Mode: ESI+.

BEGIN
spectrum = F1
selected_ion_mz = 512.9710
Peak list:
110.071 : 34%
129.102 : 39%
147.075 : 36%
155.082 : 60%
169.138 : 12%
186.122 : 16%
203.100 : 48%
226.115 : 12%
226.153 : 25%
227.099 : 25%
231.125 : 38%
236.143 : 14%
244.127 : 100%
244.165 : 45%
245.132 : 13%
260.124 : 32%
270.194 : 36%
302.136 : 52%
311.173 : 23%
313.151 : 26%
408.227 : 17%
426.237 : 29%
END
Fragments with one fitting formula: 147.075 C5H11N2O3+, 129.102 C6H13N2O+. No confident formula. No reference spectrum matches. RT = 3.2 min

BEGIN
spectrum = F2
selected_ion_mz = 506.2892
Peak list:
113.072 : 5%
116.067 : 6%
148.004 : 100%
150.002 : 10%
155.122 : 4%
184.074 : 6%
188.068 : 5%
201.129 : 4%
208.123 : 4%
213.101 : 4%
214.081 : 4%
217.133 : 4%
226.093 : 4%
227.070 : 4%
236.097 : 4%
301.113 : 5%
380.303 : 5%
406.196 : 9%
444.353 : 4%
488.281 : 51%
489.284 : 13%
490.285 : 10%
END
Fragment formulas: 488.281 C26H43NNaO4S+, 188.068 C9H11NNaO2+, 184.074 C12H10NO+, 148.004 C2H7NNaO3S+. C26H45NNaO5S+; most likely C26H45NO5S as [M+Na]+. No structure assigned. Class: Steroids and steroid derivatives. (p = 0.92). RT = 6.7 min.
Possible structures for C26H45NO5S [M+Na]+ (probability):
- CC(CCC(=O)NCCS(=O)(=O)O)C1CCC2C3C(O)CC4CCCCC4(C)C3CCC12C, p=0.08
- CC(CCC(=O)NCCS(=O)(=O)O)C1CCC2C3CCC4CC(O)CCC4(C)C3CC(C)C12, p=0.04
- none of these, p=0.88

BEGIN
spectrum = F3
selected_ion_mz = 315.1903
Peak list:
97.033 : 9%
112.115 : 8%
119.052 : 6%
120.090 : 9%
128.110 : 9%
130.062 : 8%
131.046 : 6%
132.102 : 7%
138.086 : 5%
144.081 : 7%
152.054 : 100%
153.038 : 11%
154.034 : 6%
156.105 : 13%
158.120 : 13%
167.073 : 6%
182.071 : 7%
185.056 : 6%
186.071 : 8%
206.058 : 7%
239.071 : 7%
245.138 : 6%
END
Fragments with one fitting formula: 144.081 C10H10N+, 132.102 C6H14NO2+. No confident formula. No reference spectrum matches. RT = 6.8 min

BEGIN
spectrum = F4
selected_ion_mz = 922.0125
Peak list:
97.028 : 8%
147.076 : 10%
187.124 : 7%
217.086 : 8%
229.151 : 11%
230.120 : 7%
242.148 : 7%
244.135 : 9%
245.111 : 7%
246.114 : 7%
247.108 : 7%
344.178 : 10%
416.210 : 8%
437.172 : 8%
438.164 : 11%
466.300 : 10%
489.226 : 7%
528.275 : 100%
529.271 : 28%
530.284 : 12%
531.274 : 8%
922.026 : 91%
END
Fragments with one fitting formula: 147.076 C5H11N2O3+, 97.028 C5H5O2+. No confident formula. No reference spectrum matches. RT = 8.0 min

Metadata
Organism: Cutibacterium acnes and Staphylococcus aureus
Mass spectrometer: maXis
This injection: medium: BHI liquid medium; method: C18 reversed phase, ESI positive, maXis Q-TOF; setting: anaerobic culture; strain: KPA171202 and JE2; material: culture supernatant XAD16 extract; treatment: coculture
Title: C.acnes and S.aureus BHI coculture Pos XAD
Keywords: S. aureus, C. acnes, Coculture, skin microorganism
